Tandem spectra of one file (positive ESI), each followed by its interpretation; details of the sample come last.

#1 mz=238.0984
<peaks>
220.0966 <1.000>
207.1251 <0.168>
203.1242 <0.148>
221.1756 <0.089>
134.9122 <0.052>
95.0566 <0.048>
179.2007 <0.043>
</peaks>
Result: The ion is C13H17ClNO+. This scan alone may not settle the call. Much of the strong signal is not assigned to this ion. It comes off at 715 s.

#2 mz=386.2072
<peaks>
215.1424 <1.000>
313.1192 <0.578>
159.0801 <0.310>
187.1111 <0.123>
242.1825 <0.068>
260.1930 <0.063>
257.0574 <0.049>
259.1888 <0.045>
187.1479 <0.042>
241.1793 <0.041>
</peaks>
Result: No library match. Formula candidates: C19H33NO5P+, score 0.62. If right, neutral C19H32NO5P, [M+H]+. If C19H33NO5P+: assigned ions: 313.1192 C15H22O5P+, 257.0574 C11H14O5P+, 215.1424 C15H19O+, 187.1479 C14H19+, 187.1111 C13H15O+, 159.0801 C11H11O+. It comes off at 765 s.

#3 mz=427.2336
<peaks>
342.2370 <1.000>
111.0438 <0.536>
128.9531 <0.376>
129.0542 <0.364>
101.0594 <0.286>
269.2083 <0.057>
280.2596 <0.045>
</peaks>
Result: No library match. No formula scored well. Low-mass fragments fit 111.0438 C6H7O2+, 101.0594 C5H9O2+. It comes off at 763 s.

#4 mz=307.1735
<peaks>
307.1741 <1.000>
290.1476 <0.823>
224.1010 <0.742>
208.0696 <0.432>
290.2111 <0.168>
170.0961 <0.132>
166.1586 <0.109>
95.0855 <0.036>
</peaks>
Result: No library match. Formula candidates: C13H24N4NaO3+, score 0.27. Losses from the precursor: NH3 to 290.1476. It comes off at 718 s.

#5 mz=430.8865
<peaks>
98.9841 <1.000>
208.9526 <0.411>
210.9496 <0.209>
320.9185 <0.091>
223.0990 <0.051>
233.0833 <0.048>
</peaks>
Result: Reads as inorganic or metal-containing ion. It comes off at 745 s.

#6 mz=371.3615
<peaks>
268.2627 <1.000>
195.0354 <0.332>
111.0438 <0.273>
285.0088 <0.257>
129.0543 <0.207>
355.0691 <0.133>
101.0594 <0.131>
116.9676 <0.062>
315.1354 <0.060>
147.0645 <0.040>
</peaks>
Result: Ion formula probably C22H47N2O2+. It comes off at 753 s.
Chance of each structure for C22H47N2O2 [M]+: CCCCCCCCCCCCCC(=O)NCCC[N+](C)(C)CCCO (in silico) 0.13; CCCCCCCCCCCCCC(=O)NCCC[N+](C)(C)CC(C)O (in silico) 0.03; none of these 0.84
Assigned peaks: m/z 268.2627 C17H34NO+; m/z 111.0438 C6H7O2+; m/z 101.0594 C5H9O2+

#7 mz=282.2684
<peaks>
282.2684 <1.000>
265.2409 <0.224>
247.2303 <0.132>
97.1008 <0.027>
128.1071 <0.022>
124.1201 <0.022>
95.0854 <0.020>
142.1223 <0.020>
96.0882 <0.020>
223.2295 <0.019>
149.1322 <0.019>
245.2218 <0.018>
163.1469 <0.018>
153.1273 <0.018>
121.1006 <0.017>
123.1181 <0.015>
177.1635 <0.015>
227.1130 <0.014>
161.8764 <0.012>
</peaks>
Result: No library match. No formula scored well. It comes off at 755 s.

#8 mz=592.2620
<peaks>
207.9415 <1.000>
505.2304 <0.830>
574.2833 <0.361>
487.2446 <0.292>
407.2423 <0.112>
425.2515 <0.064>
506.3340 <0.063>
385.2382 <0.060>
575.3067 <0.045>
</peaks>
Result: The ion is C28H44NNaO9P+. This scan alone may not settle the call. It comes off at 704 s.

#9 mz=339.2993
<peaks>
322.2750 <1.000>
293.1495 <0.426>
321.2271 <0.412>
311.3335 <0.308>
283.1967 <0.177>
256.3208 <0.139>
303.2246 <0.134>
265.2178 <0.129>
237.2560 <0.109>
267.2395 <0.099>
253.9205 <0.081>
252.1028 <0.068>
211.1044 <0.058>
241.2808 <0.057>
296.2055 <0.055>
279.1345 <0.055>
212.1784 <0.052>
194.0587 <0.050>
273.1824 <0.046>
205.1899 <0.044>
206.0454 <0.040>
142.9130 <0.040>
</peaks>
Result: The ion is C20H39N2O2+. Much of the strong signal is not assigned to this ion. It comes off at 697 s.

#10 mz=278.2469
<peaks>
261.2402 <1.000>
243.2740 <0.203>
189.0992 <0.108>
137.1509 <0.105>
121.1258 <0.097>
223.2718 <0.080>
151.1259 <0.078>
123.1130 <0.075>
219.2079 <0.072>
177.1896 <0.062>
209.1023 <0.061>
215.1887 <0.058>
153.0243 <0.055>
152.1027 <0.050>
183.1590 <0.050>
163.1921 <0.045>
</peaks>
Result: The ion is C18H32NO+. This scan alone may not settle the call. Much of the strong signal is not assigned to this ion. It comes off at 767 s.

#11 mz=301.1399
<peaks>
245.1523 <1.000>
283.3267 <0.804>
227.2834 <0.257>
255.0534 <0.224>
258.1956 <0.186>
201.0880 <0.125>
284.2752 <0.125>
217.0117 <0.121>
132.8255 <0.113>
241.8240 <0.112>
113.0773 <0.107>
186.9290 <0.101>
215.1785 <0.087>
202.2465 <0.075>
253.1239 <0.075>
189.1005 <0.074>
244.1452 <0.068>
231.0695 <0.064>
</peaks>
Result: The ion is C16H22NaO4+. This scan alone may not settle the call. It comes off at 796 s.

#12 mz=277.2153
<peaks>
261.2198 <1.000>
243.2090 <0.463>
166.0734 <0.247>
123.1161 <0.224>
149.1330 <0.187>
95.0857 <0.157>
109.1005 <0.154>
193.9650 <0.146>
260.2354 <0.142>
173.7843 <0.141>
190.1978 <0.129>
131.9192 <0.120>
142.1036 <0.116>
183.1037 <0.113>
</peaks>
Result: The ion is C18H29O2+. It comes off at 697 s.

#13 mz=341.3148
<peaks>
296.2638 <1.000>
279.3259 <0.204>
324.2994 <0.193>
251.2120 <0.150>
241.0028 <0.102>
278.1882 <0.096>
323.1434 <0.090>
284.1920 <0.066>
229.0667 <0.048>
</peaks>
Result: Ion formula probably C20H41N2O2+. This scan alone may not settle the call. Much of the strong signal is not assigned to this ion. It comes off at 785 s.

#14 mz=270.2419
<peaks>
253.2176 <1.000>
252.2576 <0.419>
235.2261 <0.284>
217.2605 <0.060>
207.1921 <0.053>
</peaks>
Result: Ion formula probably C16H32NO2+. It comes off at 705 s.

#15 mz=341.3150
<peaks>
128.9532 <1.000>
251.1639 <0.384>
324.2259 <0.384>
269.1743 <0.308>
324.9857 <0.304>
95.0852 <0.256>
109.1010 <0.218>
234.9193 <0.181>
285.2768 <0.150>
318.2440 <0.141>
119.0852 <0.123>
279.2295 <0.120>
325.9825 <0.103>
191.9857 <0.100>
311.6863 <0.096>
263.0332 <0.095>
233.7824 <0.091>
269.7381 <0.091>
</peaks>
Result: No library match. No formula scored well. Low-mass fragments fit 119.0852 C9H11+, 109.1010 C8H13+, 95.0852 C7H11+. It comes off at 726 s.

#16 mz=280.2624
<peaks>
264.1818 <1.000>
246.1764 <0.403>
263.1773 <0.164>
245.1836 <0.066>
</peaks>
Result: The ion is C18H34NO+. This scan alone may not settle the call. Much of the strong signal is not assigned to this ion. It comes off at 763 s.

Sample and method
Sample origin: Mus musculus
Instrument: LTQ Orbitrap Velos
Method: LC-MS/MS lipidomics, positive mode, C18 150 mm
Treatment: mock (PBS)
Strain: C57BL/6J
Extract: MPLEx chloroform/methanol, lipid phase
Time: 1 days
Material: brain cortex
Project: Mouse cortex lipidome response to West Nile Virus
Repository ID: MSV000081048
